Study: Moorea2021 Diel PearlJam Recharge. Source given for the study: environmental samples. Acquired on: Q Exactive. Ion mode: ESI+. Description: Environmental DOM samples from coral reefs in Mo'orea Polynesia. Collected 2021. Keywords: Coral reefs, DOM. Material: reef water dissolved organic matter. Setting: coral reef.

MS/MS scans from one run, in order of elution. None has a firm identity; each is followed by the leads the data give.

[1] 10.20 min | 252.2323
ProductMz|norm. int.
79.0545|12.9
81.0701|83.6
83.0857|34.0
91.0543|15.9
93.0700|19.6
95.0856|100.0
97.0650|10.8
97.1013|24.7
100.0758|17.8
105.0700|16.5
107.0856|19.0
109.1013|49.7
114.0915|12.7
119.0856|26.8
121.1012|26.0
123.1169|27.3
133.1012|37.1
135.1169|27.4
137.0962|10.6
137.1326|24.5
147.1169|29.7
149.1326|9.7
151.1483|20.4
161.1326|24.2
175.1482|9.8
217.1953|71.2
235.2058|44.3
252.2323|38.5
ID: A weak lead: FA 16:2 amide, C16H29NO, [M+H]+.

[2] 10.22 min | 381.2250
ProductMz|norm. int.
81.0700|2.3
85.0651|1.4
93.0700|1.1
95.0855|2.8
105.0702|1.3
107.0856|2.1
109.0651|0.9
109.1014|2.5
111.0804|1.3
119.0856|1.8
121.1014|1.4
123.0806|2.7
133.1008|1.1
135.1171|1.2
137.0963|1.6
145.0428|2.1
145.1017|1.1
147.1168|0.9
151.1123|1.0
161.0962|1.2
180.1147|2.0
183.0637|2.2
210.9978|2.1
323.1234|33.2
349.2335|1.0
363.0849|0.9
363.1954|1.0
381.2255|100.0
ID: Composition C19H34NaO6+; not identified further. Another ion of the same compound would help confirm this.

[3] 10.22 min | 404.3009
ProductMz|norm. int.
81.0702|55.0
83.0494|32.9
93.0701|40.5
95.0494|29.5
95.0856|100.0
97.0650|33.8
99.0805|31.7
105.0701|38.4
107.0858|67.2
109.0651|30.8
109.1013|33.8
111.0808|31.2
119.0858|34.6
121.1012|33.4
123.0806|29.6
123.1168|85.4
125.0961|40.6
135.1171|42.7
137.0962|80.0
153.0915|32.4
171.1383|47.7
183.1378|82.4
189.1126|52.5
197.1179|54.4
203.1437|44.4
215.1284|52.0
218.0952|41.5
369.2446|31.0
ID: Ion formula probably C21H42NO6+. This scan alone may not settle the call.

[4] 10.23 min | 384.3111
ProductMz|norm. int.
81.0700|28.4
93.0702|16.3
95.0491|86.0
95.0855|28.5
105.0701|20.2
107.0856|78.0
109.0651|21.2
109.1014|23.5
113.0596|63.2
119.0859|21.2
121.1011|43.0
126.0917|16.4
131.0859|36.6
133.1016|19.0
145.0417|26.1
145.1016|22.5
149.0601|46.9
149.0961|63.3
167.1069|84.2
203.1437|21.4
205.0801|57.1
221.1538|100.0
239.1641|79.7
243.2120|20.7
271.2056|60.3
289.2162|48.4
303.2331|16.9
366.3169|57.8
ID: Ranked ion formulas (unconfirmed): C22H42NO4+, score 0.78. The first would be C22H41NO4 as [M+H]+. Low-mass fragments fit 167.1069 C10H15O2+, 107.0856 C8H11+, 95.0491 C6H7O+.

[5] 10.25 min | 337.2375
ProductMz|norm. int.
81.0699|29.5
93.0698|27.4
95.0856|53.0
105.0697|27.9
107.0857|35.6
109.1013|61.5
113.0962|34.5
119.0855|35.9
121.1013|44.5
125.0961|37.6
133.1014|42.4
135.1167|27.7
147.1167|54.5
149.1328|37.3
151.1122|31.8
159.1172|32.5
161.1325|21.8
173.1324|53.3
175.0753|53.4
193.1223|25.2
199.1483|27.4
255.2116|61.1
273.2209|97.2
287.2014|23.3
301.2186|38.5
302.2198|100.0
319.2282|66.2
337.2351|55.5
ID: Composition C20H33O4+; not identified further.

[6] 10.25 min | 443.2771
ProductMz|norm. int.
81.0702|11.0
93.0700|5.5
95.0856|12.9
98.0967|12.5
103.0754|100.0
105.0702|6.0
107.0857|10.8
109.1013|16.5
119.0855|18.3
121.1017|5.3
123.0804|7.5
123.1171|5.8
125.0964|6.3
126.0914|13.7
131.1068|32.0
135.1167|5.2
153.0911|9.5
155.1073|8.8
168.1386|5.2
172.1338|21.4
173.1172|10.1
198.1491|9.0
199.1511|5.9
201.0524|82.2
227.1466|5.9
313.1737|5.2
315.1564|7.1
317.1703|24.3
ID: Low-mass fragments fit 172.1338 C9H18NO2+, 131.1068 C7H15O2+, 103.0754 C5H11O2+.

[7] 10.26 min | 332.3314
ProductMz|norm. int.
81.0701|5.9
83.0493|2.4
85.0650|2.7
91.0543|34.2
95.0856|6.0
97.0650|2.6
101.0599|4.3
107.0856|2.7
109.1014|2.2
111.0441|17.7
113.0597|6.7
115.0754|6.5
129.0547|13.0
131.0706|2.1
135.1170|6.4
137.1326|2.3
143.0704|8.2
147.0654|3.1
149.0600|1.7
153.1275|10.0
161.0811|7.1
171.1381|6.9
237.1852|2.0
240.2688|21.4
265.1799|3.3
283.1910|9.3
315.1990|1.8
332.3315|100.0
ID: Composition C23H42N+; not identified further.

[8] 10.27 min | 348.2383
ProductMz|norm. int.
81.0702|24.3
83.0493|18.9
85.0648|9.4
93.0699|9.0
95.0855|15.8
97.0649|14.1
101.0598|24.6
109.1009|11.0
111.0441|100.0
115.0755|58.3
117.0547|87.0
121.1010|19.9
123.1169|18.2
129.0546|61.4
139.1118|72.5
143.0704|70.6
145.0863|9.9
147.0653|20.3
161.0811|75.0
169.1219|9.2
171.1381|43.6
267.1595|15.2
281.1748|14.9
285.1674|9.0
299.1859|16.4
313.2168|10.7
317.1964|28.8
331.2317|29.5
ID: Ion formula probably C17H34NO6+.

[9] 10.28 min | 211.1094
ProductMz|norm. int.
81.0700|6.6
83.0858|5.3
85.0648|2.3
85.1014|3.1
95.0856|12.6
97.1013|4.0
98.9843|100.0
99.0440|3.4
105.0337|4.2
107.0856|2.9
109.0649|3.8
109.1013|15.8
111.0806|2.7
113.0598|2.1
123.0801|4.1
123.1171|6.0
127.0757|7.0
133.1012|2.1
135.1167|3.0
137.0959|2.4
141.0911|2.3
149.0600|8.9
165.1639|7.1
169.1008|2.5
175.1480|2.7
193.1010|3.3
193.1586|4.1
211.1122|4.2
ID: C8H20O4P+; most likely C8H19O4P as [M+H]+. No structure assigned.

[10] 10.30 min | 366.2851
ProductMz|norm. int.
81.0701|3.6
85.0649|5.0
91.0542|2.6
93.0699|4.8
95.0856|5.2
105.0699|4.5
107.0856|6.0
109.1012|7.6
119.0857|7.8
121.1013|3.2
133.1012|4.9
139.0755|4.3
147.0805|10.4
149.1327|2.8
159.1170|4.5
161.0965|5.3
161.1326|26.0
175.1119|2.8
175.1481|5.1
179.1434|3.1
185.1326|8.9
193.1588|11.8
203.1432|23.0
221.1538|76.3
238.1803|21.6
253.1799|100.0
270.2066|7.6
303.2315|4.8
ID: Ion formula probably C18H40NO6+. Another ion of the same compound would help confirm this.

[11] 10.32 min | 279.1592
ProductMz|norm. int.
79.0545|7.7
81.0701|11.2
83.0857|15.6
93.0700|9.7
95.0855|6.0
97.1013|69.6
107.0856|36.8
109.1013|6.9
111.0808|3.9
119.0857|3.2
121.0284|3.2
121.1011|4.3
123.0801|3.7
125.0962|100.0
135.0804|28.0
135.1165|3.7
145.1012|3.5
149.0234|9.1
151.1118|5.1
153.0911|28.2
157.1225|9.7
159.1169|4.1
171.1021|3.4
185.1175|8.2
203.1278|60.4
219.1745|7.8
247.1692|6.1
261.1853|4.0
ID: Tentatively 1-O-methyl 9-O-phenyl nonanedioate, COC(=O)CCCCCCCC(=O)Oc1ccccc1 or a related isomer (C16H22O4, [M+H]+).
Possible structures for C16H22O4 [M+H]+ (probability): 1-O-methyl 9-O-phenyl nonanedioate, COC(=O)CCCCCCCC(=O)Oc1ccccc1 (30%) | not listed (70%)

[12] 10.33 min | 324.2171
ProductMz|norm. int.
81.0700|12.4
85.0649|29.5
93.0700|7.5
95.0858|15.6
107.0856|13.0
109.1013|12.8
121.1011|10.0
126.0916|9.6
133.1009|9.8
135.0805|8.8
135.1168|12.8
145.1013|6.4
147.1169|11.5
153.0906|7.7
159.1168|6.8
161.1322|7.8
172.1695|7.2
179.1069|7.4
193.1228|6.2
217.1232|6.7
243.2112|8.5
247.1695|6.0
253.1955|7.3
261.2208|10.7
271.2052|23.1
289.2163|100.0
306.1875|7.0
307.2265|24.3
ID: Ion formula probably C18H30NO4+. The call may need more than this one scan.

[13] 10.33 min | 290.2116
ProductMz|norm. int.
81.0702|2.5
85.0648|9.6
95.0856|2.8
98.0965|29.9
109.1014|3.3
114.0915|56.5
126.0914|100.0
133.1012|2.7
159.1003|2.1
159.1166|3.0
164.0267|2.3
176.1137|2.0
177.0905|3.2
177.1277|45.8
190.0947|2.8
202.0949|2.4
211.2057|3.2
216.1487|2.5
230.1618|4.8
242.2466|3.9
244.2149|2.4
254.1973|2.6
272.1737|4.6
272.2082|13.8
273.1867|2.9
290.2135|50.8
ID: Ranked ion formulas (unconfirmed): C18H28NO2+, score 0.87. The first would be C18H27NO2 as [M+H]+. Low-mass fragments fit 126.0914 C7H12NO+, 114.0915 C6H12NO+, 98.0965 C6H12N+.

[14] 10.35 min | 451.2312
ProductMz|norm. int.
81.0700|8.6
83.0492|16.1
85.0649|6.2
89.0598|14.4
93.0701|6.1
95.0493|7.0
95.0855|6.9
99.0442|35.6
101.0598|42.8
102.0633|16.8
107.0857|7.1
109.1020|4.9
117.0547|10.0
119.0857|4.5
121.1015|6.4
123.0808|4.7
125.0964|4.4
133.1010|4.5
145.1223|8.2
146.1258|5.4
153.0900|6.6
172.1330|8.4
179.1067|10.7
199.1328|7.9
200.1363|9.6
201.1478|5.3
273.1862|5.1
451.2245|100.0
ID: Low-mass fragments fit 101.0598 C5H9O2+, 99.0442 C5H7O2+, 83.0492 C5H7O+.

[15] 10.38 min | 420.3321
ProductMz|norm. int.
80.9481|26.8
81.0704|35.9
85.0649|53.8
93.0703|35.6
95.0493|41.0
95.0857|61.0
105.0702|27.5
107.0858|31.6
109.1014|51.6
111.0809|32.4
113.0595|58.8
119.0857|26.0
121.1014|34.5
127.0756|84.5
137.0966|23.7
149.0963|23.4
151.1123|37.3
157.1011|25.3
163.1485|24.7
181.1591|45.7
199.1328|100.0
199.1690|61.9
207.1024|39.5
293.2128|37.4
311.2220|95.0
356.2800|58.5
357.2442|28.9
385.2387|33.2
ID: Ion formula probably C22H46NO6+.

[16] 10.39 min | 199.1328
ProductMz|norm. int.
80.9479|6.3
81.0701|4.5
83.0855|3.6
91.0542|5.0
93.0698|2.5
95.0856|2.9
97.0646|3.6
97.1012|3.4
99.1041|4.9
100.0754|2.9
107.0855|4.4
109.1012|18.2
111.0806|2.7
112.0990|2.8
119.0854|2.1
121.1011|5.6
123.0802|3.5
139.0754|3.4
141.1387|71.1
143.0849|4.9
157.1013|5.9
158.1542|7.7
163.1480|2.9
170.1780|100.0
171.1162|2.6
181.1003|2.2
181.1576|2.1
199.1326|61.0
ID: Composition C11H19O3+; not identified further. This scan alone may not settle the call. Some main peaks are unassigned, so the spectrum may be mixed.

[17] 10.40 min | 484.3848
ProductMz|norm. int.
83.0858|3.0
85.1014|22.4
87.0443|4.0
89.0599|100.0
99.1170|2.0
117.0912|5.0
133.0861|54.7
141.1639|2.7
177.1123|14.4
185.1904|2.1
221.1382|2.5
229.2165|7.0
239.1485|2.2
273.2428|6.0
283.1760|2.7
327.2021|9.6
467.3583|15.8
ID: Tentatively CCCCCCCCCCOCCOCCOCCOCCOCCOCCOCCO or a related isomer (C24H50O8, [M+NH4]+).
Possible structures for C24H50O8 [M+NH4]+ (probability): CCCCCCCCCCOCCOCCOCCOCCOCCOCCOCCO (66%) | not listed (34%)

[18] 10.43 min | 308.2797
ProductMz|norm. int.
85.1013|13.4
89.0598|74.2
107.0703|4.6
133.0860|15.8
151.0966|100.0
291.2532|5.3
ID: Tentatively 2-[2-(2-decoxyethoxy)ethoxy]ethanol, CCCCCCCCCCOCCOCCOCCO or a related isomer (C16H34O4, [M+NH4]+).
Possible structures for C16H34O4 [M+NH4]+ (probability): 2-[2-(2-decoxyethoxy)ethoxy]ethanol, CCCCCCCCCCOCCOCCOCCO (56%) | 2-[2-[2-(8-methylnonoxy)ethoxy]ethoxy]ethanol, CC(C)CCCCCCCOCCOCCOCCO (11%) | not listed (33%)

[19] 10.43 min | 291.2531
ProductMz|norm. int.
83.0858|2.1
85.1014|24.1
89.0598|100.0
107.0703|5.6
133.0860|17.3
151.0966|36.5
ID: Tentatively 2-[2-(2-decoxyethoxy)ethoxy]ethanol, CCCCCCCCCCOCCOCCOCCO or a related isomer (C16H34O4, [M+H]+).
Possible structures for C16H34O4 [M+H]+ (probability): 2-[2-(2-decoxyethoxy)ethoxy]ethanol, CCCCCCCCCCOCCOCCOCCO (54%) | 2-[2-[2-(8-methylnonoxy)ethoxy]ethoxy]ethanol, CC(C)CCCCCCCOCCOCCOCCO (7%) | 2-[2-[2-(3-methylnonoxy)ethoxy]ethoxy]ethanol, CCCCCCC(C)CCOCCOCCOCCO (3%) | 2-[2-[2-(7-methylnonoxy)ethoxy]ethoxy]ethanol, CCC(C)CCCCCCOCCOCCOCCO (3%) | not listed (33%)
